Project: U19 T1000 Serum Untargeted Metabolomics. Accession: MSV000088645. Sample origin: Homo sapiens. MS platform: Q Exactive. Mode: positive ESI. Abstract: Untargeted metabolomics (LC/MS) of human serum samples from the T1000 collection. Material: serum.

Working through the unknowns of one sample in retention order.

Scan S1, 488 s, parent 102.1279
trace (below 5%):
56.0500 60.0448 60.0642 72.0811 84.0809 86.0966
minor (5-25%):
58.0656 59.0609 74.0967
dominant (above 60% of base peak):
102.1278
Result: The ion is C6H16N+.

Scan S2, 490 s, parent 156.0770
trace (below 5%):
87.0554 [C3H7N2O+ loss of C3H3NO] 112.0872 [C5H10N3+ loss of CO2] 113.1076
minor (5-25%):
58.0656 [C3H8N+ loss of C3H2N2O2] 70.0655 [C4H8N+ loss of C2H2N2O2] 72.0811 [C4H10N+ loss of C2N2O2] 97.0762 [C5H9N2+ loss of CHNO2] 111.0748 111.0919 114.1028 138.1029
major (25-60%):
69.0451 [C3H5N2+ loss of C3H5NO2]
dominant (above 60% of base peak):
110.0715 [C5H8N3+ loss of CH2O2]
Result: [M+H]+ of C6H9N3O2; best candidate, uncertain: histidine, NC(Cc1c[nH]cn1)C(=O)O. Confidence 0.63.
Possible structures for C6H9N3O2 [M+H]+ (probability): histidine, NC(Cc1c[nH]cn1)C(=O)O 63%; not listed 37%

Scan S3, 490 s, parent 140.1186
minor (5-25%):
56.0500 [C3H6N+ loss of C4H8N2] 58.0656 [C3H8N+ loss of C4H6N2] 59.0608 [C2H7N2+ loss of C5H7N] 70.0654 [C4H8N+ loss of C3H6N2] 81.0449 [C4H5N2+ loss of C3H9N] 82.0653 [C5H8N+ loss of C2H6N2] 97.0762 [C5H9N2+ loss of C2H5N] 98.0966 [C6H12N+ loss of CH2N2] 99.0554 99.0918 [C5H11N2+ loss of C2H3N] 100.0506 108.0683 [C6H8N2+•] 116.9721 123.0919 [C7H11N2+ loss of NH3]
major (25-60%):
95.0604 [C5H7N2+ loss of C2H7N] 122.0715 140.1185 [C7H14N3+ precursor]
dominant (above 60% of base peak):
98.0714 [C4H8N3+ loss of C3H6]
Result: Ion C7H14N3+, likely [M+H]+ of C7H13N3; structure open. Confidence 0.87.

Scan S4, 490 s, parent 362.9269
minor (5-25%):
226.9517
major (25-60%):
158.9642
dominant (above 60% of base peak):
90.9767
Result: Probably not a sample metabolite as such: salt cluster ion, C5H5O10Na6+. Confidence 0.94.

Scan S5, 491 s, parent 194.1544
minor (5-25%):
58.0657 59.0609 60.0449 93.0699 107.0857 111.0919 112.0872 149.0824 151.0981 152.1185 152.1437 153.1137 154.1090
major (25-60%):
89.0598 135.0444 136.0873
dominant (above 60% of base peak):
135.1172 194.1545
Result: The ion is C12H20NO+. This scan alone may not settle the call.

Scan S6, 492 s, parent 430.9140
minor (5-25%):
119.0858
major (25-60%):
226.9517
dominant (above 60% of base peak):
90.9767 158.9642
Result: Probably not a sample metabolite as such: salt cluster ion, C6H6O12Na7+. Confidence 0.84.

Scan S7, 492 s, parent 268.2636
minor (5-25%):
55.0547 [C4H7+] 57.0704 [C4H9+] 60.0448 [C2H6NO+] 71.0859 [C5H11+] 85.1013 [C6H13+] 97.1013 [C7H13+] 111.1171 [C8H15+] 132.9876 158.9644 184.0997 226.1463 253.1701
major (25-60%):
69.0702 [C5H9+] 83.0857 [C6H11+] 211.1235 226.2532 [C15H32N+ loss of C2H2O] 268.2636 [C17H34NO+ precursor]
dominant (above 60% of base peak):
90.9767
Result: Ion formula probably C17H34NO+. Confidence 0.80.
Possible structures for C17H33NO [M+H]+ (probability): N-[(E)-pentadec-2-enyl]acetamide, CCCCCCCCCCCCC=CCNC(C)=O 20%; not listed 80%

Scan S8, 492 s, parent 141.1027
minor (5-25%):
56.0500 [C3H6N+ loss of C4H7NO] 58.0656 [C3H8N+ loss of C4H5NO] 59.0609 [C2H7N2+ loss of C5H6O] 60.0449 [C2H6NO+ loss of C5H7N] 69.0451 [C3H5N2+ loss of C4H8O] 83.0857 [C6H11+ loss of CH2N2O] 95.0605 [C5H7N2+ loss of C2H6O] 97.0762 [C5H9N2+ loss of C2H4O] 98.0714 98.0966 [C6H12N+ loss of HNCO] 100.0507 100.0758 [C5H10NO+ loss of C2H3N] 100.0870 101.0711 [C4H9N2O+ loss of C3H4] 141.1026 [C7H13N2O+ precursor]
major (25-60%):
82.0653 [C5H8N+ loss of C2H5NO] 100.1122
dominant (above 60% of base peak):
99.0918 [C5H11N2+ loss of C2H2O]
Result: Ion C7H13N2O+, likely [M+H]+ of C7H12N2O; structure open. Confidence 0.85.

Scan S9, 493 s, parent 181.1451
major (25-60%):
59.0608 [C2H7N2+] 97.0763 [C5H9N2+ loss of C4H8N2] 100.1122 [C6H14N+ loss of C3H3N3] 110.0716 [C5H8N3+ loss of C4H9N] 111.0918 [C6H11N2+ loss of C3H6N2] 113.9640 121.0650 122.0716 [C6H8N3+ loss of C3H9N] 123.0920 [C7H11N2+ loss of C2H6N2] 123.1170 139.0981 [C6H11N4+ loss of C3H6] 139.9883 140.0822 141.1390 [C8H17N2+ loss of CN2] 181.1448 [C9H17N4+ precursor]
dominant (above 60% of base peak):
116.9721 138.1030 [C7H12N3+ loss of C2H5N] 139.1233 [C8H15N2+ loss of CH2N2]
Result: Ion formula probably C9H17N4+. Confidence 0.78.

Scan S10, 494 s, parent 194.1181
trace (below 5%):
136.0477 136.0874 136.1206
minor (5-25%):
58.0656 [C3H8N+] 60.0449 [C2H6NO+] 89.0598 93.0700 [C7H9+] 107.0857 [C8H11+ loss of C3H5NO2] 152.1436
major (25-60%):
135.0444 [C8H7O2+ loss of C3H9N] 135.1172 [C10H15+ loss of CHNO2]
dominant (above 60% of base peak):
194.1182 [C11H16NO2+ precursor]
Result: Ion formula probably C11H16NO2+. Confidence 0.80.
Possible structures (probability): (3-carboxyphenyl)methyl-trimethylazanium, C[N+](C)(C)Cc1cccc(C(=O)O)c1 as [M]+ 30%; (4-carboxyphenyl)methyl-trimethylazanium, C[N+](C)(C)Cc1ccc(C(=O)O)cc1 as [M]+ 17%; 1,3-Benzodioxolylbutanamine, CCC(N)Cc1ccc2c(c1)OCO2 as [M+H]+ 7%; not listed 46%

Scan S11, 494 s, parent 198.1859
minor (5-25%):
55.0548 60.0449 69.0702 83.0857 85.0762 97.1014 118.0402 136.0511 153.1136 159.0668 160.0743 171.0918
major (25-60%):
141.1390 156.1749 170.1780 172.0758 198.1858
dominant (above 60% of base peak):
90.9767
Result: Mass differences fit C2H2O to 156.1749. Fragments with one fitting formula: 156.1749 C10H22N+, 141.1390 C8H17N2+, 97.1014 C7H13+, 83.0857 C6H11+, 69.0702 C5H9+, 60.0449 C2H6NO+, 55.0548 C4H7+. Formula: undetermined. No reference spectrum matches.

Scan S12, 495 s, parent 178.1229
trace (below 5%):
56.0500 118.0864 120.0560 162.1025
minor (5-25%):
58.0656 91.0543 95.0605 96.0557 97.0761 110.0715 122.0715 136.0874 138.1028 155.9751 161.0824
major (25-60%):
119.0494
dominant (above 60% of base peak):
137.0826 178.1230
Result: The ion is C11H16NO+.

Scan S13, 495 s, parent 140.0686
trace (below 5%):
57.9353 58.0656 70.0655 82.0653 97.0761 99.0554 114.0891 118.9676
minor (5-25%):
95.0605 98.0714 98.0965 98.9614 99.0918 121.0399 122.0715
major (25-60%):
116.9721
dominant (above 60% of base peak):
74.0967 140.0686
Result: Fragments with one fitting formula: 99.0554 C4H7N2O+, 98.0714 C4H8N3+, 95.0605 C5H7N2+, 70.0655 C4H8N+, 58.0656 C3H8N+. Formula: undetermined. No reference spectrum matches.

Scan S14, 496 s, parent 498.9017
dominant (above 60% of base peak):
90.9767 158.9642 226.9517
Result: Probably not a sample metabolite as such: salt cluster ion, C7H3O10F6Na6+. Confidence 0.96.

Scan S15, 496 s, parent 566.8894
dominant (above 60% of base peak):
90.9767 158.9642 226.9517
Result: Reads as inorganic or metal-containing ion. Confidence 0.80.

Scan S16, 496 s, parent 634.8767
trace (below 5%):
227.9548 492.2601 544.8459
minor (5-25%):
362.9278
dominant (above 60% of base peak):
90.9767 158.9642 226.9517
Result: Reads as inorganic or metal-containing ion. Confidence 0.80.

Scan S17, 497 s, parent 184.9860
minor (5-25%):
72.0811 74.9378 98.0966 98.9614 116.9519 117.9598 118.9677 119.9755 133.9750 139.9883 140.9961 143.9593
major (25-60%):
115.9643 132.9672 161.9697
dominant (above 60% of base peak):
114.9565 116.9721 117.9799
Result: Reads as inorganic or metal-containing ion. This scan alone may not settle the call. Confidence 0.78.

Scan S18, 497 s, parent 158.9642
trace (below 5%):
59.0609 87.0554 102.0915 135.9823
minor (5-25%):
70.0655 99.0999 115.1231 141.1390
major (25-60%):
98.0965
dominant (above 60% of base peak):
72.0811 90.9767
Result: Reads as inorganic or metal-containing ion. This scan alone may not settle the call. Confidence 0.78.

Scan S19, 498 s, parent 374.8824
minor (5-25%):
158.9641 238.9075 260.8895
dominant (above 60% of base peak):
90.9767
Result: Reads as inorganic or metal-containing ion. Confidence 0.80.

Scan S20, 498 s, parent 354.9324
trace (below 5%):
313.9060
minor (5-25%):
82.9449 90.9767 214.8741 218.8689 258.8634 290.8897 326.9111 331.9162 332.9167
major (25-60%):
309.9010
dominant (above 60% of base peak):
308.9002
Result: Reads as inorganic or metal-containing ion. Confidence 0.80.

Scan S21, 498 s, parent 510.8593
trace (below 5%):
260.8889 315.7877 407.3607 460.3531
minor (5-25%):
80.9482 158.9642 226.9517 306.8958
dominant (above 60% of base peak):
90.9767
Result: Reads as inorganic or metal-containing ion. Confidence 0.80.

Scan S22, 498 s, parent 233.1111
minor (5-25%):
91.8909 96.9221 165.1293
major (25-60%):
151.0326 [C7H7N2S+ loss of C6H10]
dominant (above 60% of base peak):
233.1109 [C13H17N2S+ precursor]
Result: Ion C13H17N2S+, likely [M+H]+ of C13H16N2S; structure open. Confidence 0.75.

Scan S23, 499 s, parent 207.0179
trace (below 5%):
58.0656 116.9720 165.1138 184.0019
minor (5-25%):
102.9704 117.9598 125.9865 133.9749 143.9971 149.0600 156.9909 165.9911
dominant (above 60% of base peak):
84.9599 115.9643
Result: Reads as inorganic or metal-containing ion. Confidence 0.80.

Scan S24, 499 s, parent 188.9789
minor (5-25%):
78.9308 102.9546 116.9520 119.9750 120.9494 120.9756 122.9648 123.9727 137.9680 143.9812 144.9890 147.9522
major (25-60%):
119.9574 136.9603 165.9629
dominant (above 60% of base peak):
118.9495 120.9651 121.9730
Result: Reads as inorganic or metal-containing ion. Confidence 0.80.

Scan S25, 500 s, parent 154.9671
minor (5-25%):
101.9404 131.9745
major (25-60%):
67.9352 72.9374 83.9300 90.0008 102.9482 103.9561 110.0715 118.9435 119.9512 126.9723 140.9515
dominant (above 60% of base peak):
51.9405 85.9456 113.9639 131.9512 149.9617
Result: Reads as inorganic or metal-containing ion. Confidence 0.80.
